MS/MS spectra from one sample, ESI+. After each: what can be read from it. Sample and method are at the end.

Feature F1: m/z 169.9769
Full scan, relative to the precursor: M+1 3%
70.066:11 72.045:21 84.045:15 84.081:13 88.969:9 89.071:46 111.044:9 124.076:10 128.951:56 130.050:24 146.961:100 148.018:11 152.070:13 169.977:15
Reads as iron adduct ion (FeC4H6N2O2+). (p = 0.97). RT = 5.1 min Collision energy 30.

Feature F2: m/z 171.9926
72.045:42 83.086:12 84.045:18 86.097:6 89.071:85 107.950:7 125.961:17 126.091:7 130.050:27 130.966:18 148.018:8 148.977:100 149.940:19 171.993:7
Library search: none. No formula scored well. The spectrum may be mixed. RT = 5.1 min Collision energy 30.

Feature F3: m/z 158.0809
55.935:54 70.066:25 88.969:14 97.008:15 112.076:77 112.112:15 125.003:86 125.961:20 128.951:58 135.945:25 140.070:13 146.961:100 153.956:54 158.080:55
Composition C7H12NO3+; not identified further. Some main peaks are unassigned, so the spectrum may be mixed. The spectrum may be mixed. RT = 5.1 min Collision energy 30.

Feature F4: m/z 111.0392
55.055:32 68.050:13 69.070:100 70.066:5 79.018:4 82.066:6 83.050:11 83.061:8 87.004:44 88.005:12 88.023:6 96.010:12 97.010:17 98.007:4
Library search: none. No formula scored well. The spectrum may be mixed. RT = 5.1 min Collision energy 30.

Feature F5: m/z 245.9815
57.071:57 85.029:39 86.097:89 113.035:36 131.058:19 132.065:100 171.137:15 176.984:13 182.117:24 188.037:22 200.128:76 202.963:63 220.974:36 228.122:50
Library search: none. No formula scored well. The spectrum may be mixed. RT = 5.1 min Collision energy 30.

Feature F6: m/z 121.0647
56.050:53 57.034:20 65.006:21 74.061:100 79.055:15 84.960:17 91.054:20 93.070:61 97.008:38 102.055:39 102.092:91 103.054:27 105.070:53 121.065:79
Tentative composition C8H9O+. May be an in-source fragment. The spectrum may be mixed. RT = 5.1 min Collision energy 30.

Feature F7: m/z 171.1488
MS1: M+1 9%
72.045:28[C3H6NO+ (C6H13N lost)] 83.086:8[C6H11+ (C3H8N2O lost)] 84.045:12[C4H6NO+ (C5H13N lost)] 89.071:56[C3H9N2O+ (C6H10 lost)] 97.008:3 107.951:3 125.961:7 126.055:3 126.091:3[C7H12NO+ (C2H7N lost)] 130.050:19 130.966:8 148.018:7 148.977:42 171.149:100[precursor]
Tentative composition C9H19N2O+. (p = 0.66). RT = 5.1 min Collision energy 30.
Possible structures for C9H18N2O [M+H]+ (probability): 40% 3-Cyclohexyl-1,1-dimethylurea, CN(C)C(=O)NC1CCCCC1; 60% not listed

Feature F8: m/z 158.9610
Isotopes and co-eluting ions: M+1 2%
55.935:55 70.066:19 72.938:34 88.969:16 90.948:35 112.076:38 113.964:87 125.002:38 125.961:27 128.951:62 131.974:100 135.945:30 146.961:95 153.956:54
Reads as inorganic or metal-containing ion. (p = 0.80). RT = 5.1 min Collision energy 30.

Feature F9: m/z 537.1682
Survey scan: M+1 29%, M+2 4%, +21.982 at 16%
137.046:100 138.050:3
Tentative composition C20H25N8O10+. (p = 0.80). RT = 5.1 min Collision energy 30.
Possible structures for C10H12N4O5 [2M+H]+ (probability): 30% Inosine, O=c1nc[nH]c2c1ncn2C1OC(CO)C(O)C1O; 70% not listed

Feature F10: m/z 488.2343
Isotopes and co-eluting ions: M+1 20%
84.081:9[C5H10N+] 88.040:3 116.070:3 129.102:100[C6H13N2O+] 209.092:4 226.119:30[C10H16N3O3+] 244.128:14
Likely Ac-SDKP, CC(=O)NC(CO)C(=O)NC(CC(=O)O)C(=O)NC(CCCCN)C(=O)N1CCCC1C(=O)O or a close isomer (C20H33N5O9, [M+H]+). (p = 0.71). RT = 5.1 min Collision energy 30.
Possible structures for C20H33N5O9 [M+H]+ (probability): 71% Ac-SDKP, CC(=O)NC(CO)C(=O)NC(CC(=O)O)C(=O)NC(CCCCN)C(=O)N1CCCC1C(=O)O; 29% not listed

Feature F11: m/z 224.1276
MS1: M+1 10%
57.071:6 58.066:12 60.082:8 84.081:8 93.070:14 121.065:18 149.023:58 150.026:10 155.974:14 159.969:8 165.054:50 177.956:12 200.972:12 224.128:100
Tentative composition C12H18NO3+. RT = 5.1 min Collision energy 30.

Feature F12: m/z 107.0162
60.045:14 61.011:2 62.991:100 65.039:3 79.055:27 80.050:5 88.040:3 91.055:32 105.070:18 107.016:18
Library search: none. No formula scored well. The spectrum may be mixed. RT = 5.1 min Collision energy 30.

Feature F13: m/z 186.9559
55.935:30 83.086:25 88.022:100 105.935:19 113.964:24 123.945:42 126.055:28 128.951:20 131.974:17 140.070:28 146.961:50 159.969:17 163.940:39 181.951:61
Reads as iron adduct ion (FeC4H5NO4+). (p = 0.93) The spectrum may be mixed. RT = 5.1 min Collision energy 30.

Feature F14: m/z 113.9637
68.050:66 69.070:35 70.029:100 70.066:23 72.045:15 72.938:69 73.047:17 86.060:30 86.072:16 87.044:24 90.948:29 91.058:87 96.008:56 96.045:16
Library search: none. No formula scored well. The spectrum may be mixed. RT = 5.1 min Collision energy 30.

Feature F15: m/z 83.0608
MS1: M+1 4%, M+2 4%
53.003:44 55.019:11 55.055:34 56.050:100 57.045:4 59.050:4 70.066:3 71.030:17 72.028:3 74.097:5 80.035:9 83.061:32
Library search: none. No formula scored well. Losses from the precursor: HCN to 56.050. By mass alone: 56.050 C3H6N+. RT = 5.1 min Collision energy 30.

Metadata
Source: Mus musculus
Instrument: Thermo Q Exactive Orbitrap
Sample metadata: time: day 21 after surgery; treatment: unilateral ischemia-reperfusion (UIR); material: kidney; method: positive mode; strain: C57BL/6; surgery: UIR
Data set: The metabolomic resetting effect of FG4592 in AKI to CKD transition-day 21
